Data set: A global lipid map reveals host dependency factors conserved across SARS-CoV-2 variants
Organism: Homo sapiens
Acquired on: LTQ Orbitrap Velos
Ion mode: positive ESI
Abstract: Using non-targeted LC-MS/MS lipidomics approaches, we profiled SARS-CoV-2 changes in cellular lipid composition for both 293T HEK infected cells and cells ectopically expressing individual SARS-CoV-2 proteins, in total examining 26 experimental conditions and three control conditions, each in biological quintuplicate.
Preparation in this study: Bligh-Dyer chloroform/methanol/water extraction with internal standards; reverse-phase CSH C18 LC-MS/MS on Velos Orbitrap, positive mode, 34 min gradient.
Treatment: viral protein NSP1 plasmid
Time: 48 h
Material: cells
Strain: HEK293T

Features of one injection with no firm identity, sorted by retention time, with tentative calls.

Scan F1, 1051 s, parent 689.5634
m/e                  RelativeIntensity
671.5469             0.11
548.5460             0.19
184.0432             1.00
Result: Tentative composition C38H78N2O6P+. This scan alone may not settle the call.

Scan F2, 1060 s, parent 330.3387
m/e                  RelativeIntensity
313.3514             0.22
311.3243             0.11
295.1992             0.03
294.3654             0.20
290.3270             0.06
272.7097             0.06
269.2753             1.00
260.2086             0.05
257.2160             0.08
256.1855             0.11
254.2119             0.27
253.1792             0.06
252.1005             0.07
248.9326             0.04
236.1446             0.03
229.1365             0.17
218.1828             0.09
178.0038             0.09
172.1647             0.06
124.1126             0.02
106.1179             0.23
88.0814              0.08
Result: Tentative composition C20H44NO2+. Much of the strong signal is not assigned to this ion.

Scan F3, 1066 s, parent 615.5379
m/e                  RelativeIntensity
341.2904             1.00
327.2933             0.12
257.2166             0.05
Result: Tentative composition C40H71O4+. This scan alone may not settle the call. Much of the strong signal is not assigned to this ion.
